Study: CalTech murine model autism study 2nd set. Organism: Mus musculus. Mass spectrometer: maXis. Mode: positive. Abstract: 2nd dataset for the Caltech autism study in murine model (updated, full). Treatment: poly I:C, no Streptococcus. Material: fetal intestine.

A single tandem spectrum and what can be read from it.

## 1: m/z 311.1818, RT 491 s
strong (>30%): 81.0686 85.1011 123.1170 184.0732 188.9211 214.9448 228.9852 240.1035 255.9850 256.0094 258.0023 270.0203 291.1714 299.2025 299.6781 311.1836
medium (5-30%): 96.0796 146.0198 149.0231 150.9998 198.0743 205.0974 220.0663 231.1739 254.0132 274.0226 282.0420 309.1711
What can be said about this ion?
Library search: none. No formula scored well. By mass alone: 123.1170 C9H15+, 85.1011 C6H13+.
